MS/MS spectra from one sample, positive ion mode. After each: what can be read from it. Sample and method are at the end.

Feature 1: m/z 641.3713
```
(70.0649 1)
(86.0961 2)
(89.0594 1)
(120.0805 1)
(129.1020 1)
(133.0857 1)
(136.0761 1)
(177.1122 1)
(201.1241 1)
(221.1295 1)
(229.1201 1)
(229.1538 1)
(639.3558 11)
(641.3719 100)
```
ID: By mass alone: 136.0761 C8H10NO+, 133.0857 C6H13O3+, 129.1020 C6H13N2O+, 120.0805 C8H10N+, 89.0594 C4H9O2+, 86.0961 C5H12N+, 70.0649 C4H8N+. Often a marker: 86.0961 (leucine or isoleucine immonium); isomers are possible. No formula scored well. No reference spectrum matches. Eluted at 247 s.

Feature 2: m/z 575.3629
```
(87.0438 10) C4H7O2+
(89.0594 76) C4H9O2+
(99.0802 23) C6H11O+
(107.0700 6) C4H11O3+
(131.0703 6) C6H11O3+
(133.0858 100) C6H13O3+
(134.0892 7)
(143.1066 10) C8H15O2+
(151.0964 5) C6H15O4+
(177.1120 25) C8H17O4+
(187.1327 5) C10H19O3+
(195.1226 7) C8H19O5+
(239.1487 7) C10H23O6+
(283.1748 5) C12H27O7+
```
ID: Tentative composition C26H55O13+. Likely class: Organooxygen compounds. Confidence 0.81. Eluted at 249 s.

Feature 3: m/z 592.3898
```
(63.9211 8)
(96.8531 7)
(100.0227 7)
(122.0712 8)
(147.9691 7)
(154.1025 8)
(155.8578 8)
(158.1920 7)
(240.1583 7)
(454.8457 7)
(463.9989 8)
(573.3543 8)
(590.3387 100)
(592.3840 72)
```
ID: Tentative composition C26H58NO13+. A better scan would help confirm this. Eluted at 249 s.

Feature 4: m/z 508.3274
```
(110.0962 2) C7H12N+
(434.3260 6) C26H44NO4+ loss of C2H2O3
(435.3292 2)
(472.3056 2) C28H42NO5+ loss of 2 H2O
(490.3163 31) C28H44NO6+ loss of H2O
(491.3194 10)
(492.3225 2)
(508.3267 100) C28H46NO7+ (precursor)
```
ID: Likely formula C28H45NO7 ([M+H]+, ion C28H46NO7+). Confidence 0.82. Eluted at 251 s.

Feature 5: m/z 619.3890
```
(87.0439 9) C4H7O2+
(89.0594 75) C4H9O2+
(99.0803 22) C6H11O+
(107.0700 8) C4H11O3+
(131.0703 7) C6H11O3+
(133.0857 100) C6H13O3+
(143.1068 8) C8H15O2+
(177.1120 22) C8H17O4+
(187.1325 6) C10H19O3+
(195.1232 6) C8H19O5+
(239.1488 7) C10H23O6+
(283.1766 6)
(519.3499 9) C27H51O9+
(617.2900 12)
```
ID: Tentative composition C28H59O14+. Confidence 0.65. Eluted at 251 s.

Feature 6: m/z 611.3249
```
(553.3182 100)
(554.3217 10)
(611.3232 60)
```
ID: Likely formula C26H52O14 ([M+Na]+, ion C26H52NaO14+). Another ion of the same compound would help confirm this. Confidence 0.85. Eluted at 252 s.

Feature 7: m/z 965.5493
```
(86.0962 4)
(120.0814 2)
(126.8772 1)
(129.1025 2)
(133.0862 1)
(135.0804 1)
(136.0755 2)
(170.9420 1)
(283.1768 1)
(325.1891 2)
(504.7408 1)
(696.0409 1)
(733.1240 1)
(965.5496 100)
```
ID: By mass alone: 136.0755 C8H10NO+, 135.0804 C9H11O+, 133.0862 C6H13O3+, 129.1025 C6H13N2O+, 120.0814 C8H10N+, 86.0962 C5H12N+. Often a marker: 136.0755 (tyrosine immonium), 133.0862 (polyethylene glycol unit), 120.0814 (phenylalanine immonium); isomers are possible. No formula scored well. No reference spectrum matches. Eluted at 253 s.

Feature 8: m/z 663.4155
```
(87.0436 11) C4H7O2+
(89.0593 79) C4H9O2+
(99.0801 20) C6H11O+
(107.0697 8) C4H11O3+
(131.0697 8) C6H11O3+
(133.0857 100) C6H13O3+
(143.1066 5) C8H15O2+
(175.0962 5) C8H15O4+
(177.1118 24) C8H17O4+
(187.1327 5) C10H19O3+
(195.1229 4)
(239.1478 9) C10H23O6+
(283.1741 7) C12H27O7+
(661.3251 10)
```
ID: Likely formula C30H62O15 ([M+H]+, ion C30H63O15+). Likely class: Organooxygen compounds. Confidence 0.72. Eluted at 255 s.

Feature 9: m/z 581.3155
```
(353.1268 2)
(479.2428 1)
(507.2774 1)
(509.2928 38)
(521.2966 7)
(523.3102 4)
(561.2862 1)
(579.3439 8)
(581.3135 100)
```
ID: Candidate ion formulas, none certain: C32H45N4O4S+ 0.15. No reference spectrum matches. Eluted at 258 s.

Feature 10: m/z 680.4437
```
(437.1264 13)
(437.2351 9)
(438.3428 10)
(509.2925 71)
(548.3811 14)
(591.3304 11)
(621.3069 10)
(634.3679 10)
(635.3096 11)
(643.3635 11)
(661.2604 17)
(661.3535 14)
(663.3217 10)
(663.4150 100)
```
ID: Composition C30H66NO15+; not identified further. A better scan would help confirm this. Eluted at 260 s.

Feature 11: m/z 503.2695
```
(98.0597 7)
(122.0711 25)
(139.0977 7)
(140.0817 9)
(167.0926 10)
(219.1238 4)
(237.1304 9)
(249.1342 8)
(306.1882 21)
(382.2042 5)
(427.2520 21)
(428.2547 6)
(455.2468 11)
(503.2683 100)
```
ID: By mass alone: 122.0711 C6H8N3+. Candidate ion formulas, none certain: C26H39N4O4S+ 0.13. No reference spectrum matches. Eluted at 260 s.

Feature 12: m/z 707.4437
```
(87.0438 14) C4H7O2+
(89.0594 74) C4H9O2+
(99.0802 15) C6H11O+
(107.0703 6) C4H11O3+
(131.0706 7) C6H11O3+
(133.0858 100) C6H13O3+
(143.1064 7) C8H15O2+
(175.0968 5) C8H15O4+
(177.1119 24) C8H17O4+
(187.1327 4)
(221.1376 5) C10H21O5+
(239.1485 7) C10H23O6+
(283.1732 5) C12H27O7+
(705.3597 4)
```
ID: Tentative composition C32H67O16+. Confidence 0.57. Eluted at 260 s.
Chance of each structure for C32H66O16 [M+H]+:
- CCC(CO)(COCCOCCOCCOCCOCCOCCO)COCCOCCOCCOCCOCCOCCOCCO (in silico): 15%
- none of these: 85%

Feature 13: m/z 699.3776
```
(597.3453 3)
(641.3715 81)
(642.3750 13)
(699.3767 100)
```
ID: No formula scored well. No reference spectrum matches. Eluted at 263 s.

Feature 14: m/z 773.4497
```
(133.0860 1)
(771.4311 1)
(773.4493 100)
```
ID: Composition C34H70NaO17+; not identified further. Another ion of the same compound would help confirm this. Eluted at 263 s.

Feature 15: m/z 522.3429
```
(110.0962 3) C7H12N+
(168.1381 1)
(229.0514 2)
(230.0587 1)
(314.0856 1)
(448.3417 6) C27H46NO4+ loss of C2H2O3
(449.3450 2)
(486.3216 2) C29H44NO5+ loss of 2 H2O
(504.3318 26) C29H46NO6+ loss of H2O
(505.3351 9)
(506.3403 2)
(522.3422 100) C29H48NO7+ (precursor)
```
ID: Tentative composition C29H48NO7+. Confidence 0.58. Eluted at 265 s.

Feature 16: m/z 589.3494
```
(196.1331 3)
(318.2422 3)
(336.2532 7) C20H34NO3+
(468.3102 4)
(509.3370 3)
(527.3476 18) C31H47N2O5+ loss of CH2O3
(528.3510 7)
(545.3580 100) C31H49N2O6+ loss of CO2
(546.3612 36)
(547.3639 6)
(589.3517 6) C32H49N2O8+ (precursor)
```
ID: Tentative composition C32H49N2O8+. Confidence 0.79. Eluted at 265 s.

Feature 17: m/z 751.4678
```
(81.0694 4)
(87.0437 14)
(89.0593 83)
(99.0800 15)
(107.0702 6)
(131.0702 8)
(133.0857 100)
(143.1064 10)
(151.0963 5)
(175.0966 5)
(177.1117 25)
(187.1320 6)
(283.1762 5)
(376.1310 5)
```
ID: By mass alone: 143.1064 C8H15O2+, 133.0857 C6H13O3+, 131.0702 C6H11O3+, 107.0702 C4H11O3+, 89.0593 C4H9O2+, 87.0437 C4H7O2+. Often a marker: 133.0857 (polyethylene glycol unit), 89.0593 (polyethylene glycol unit); isomers are possible. No formula scored well. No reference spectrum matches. Eluted at 266 s.

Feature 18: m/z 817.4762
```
(133.0858 1) C6H13O3+
(815.4407 1)
(817.4753 100) C36H74NaO18+ (precursor)
```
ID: Likely formula C36H74O18 ([M+Na]+, ion C36H74NaO18+). Likely class: Organooxygen compounds. Another ion of the same compound would help confirm this. Confidence 0.85. Eluted at 268 s.

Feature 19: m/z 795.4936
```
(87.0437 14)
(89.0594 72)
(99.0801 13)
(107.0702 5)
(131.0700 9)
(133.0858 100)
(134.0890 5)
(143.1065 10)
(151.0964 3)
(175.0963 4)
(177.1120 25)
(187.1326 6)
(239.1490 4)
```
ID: By mass alone: 143.1065 C8H15O2+, 133.0858 C6H13O3+, 131.0700 C6H11O3+, 89.0594 C4H9O2+, 87.0437 C4H7O2+. Often a marker: 133.0858 (polyethylene glycol unit), 89.0594 (polyethylene glycol unit); isomers are possible. No formula scored well. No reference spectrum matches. Eluted at 270 s.

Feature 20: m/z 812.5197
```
(87.0437 18) C4H7O2+
(89.0595 56) C4H9O2+
(102.9491 8)
(103.0387 15) C4H7O3+
(131.0703 14) C6H11O3+
(133.0857 100) C6H13O3+
(177.1119 30) C8H17O4+
(284.8172 9)
(333.8336 9)
(515.8698 9)
(558.0506 9)
(577.6095 8)
(653.2473 15)
(810.4252 9)
```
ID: Likely formula C36H74O18 ([M+NH4]+, ion C36H78NO18+). Likely class: Organooxygen compounds. A better scan would help confirm this. Confidence 0.85. Eluted at 271 s.
Chance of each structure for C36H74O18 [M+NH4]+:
- CCC(COCCOCCOCCOCCOCCO)(COCCOCCOCCOCCOCCO)COCCOCCOCCOCCOCCO: 29%
- CCC(COCCOCCOCCOCCO)(COCCOCCOCCOCCO)COCCOCCOCCOCCOCCOCCOCCO (in silico): 4%
- CCC(CO)(COCCOCCOCCOCCOCCOCCOCCO)COCCOCCOCCOCCOCCOCCOCCOCCO (in silico): 3%
- none of these: 64%

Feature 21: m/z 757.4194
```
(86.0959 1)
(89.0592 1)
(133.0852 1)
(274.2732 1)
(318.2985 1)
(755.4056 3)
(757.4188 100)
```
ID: By mass alone: 89.0592 C4H9O2+, 86.0959 C5H12N+. Often a marker: 89.0592 (polyethylene glycol unit), 86.0959 (leucine or isoleucine immonium); isomers are possible. No formula scored well. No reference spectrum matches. Eluted at 273 s.

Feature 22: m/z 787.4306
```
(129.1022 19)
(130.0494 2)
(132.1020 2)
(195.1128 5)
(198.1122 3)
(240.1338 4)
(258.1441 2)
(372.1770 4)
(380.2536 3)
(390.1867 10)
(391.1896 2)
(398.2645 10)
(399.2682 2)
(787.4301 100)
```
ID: By mass alone: 132.1020 C6H14NO2+, 130.0494 C5H8NO3+, 129.1022 C6H13N2O+. No formula scored well. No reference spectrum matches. Eluted at 273 s.

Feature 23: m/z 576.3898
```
(514.3141 4) C30H44NO6+ loss of C3H10O
(540.3689 6) C33H50NO5+ loss of 2 H2O
(556.3484 14)
(557.3580 22)
(558.3785 100) C33H52NO6+ loss of H2O
(559.3829 5)
(574.3191 6)
```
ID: Likely formula C33H53NO7 ([M+H]+, ion C33H54NO7+). Likely class: Steroids and steroid derivatives. Confidence 0.80. Eluted at 275 s.

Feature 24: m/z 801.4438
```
(685.3990 1)
(711.4154 1)
(729.4248 20) C44H59NO8+•
(730.4277 3)
(743.4041 2) C42H55N4O8+ loss of C3H6O
(756.4091 1)
(801.4453 100) C45H61N4O9+ (precursor)
```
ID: Tentative composition C45H61N4O9+. Confidence 0.56. Eluted at 277 s.

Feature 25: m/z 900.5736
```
(87.0435 15) C4H7O2+
(89.0594 63) C4H9O2+
(99.0436 8) C5H7O2+
(103.0385 24) C4H7O3+
(131.0694 18) C6H11O3+
(133.0856 100) C6H13O3+
(143.1055 14) C8H15O2+
(177.1124 43) C8H17O4+
(216.1195 8)
(476.3388 7)
(589.3740 8)
(615.2192 10)
(628.0696 8)
(859.7954 8)
```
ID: Tentative composition C40H86NO20+. Confidence 0.51. Eluted at 280 s.

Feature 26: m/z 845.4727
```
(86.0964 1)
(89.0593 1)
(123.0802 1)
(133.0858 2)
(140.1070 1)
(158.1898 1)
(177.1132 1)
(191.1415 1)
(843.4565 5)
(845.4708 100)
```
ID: By mass alone: 158.1898 C10H24N+, 140.1070 C8H14NO+, 133.0858 C6H13O3+, 123.0802 C8H11O+, 89.0593 C4H9O2+, 86.0964 C5H12N+. Often a marker: 133.0858 (polyethylene glycol unit), 89.0593 (polyethylene glycol unit), 86.0964 (leucine or isoleucine immonium); isomers are possible. No formula scored well. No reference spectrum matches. Eluted at 281 s.

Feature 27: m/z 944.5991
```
(87.0444 15) C4H7O2+
(89.0594 63) C4H9O2+
(92.9313 7)
(99.0806 14) C6H11O+
(103.0387 24) C4H7O3+
(131.0705 13) C6H11O3+
(133.0857 100) C6H13O3+
(147.0665 7)
(177.1117 31) C8H17O4+
(221.1387 9) C10H21O5+
(608.2183 6)
(686.3796 7)
(733.1080 6)
(942.4814 13)
```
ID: Tentative composition C42H90NO21+. Confidence 0.61. Eluted at 283 s.

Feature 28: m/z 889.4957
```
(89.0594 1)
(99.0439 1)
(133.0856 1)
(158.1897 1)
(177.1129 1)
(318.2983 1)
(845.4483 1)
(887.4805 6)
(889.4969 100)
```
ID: By mass alone: 158.1897 C10H24N+, 99.0439 C5H7O2+, 89.0594 C4H9O2+. Often a marker: 89.0594 (polyethylene glycol unit); isomers are possible. No formula scored well. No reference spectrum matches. Eluted at 284 s.

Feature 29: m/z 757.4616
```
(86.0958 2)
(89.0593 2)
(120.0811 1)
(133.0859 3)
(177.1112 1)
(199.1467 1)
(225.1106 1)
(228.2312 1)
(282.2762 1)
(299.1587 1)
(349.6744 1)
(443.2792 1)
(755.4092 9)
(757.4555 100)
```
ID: By mass alone: 133.0859 C6H13O3+, 120.0811 C8H10N+, 89.0593 C4H9O2+, 86.0958 C5H12N+. Often a marker: 133.0859 (polyethylene glycol unit), 89.0593 (polyethylene glycol unit), 86.0958 (leucine or isoleucine immonium); isomers are possible. No formula scored well. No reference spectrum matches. Eluted at 292 s.

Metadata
MS platform: LTQ Orbitrap Elite
Method: HCD 25 fragmentation
Run type: blank
Study: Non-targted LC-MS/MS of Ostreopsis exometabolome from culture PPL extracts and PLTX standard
Tags: Ostreopsis, DOM, exometabolome
MassIVE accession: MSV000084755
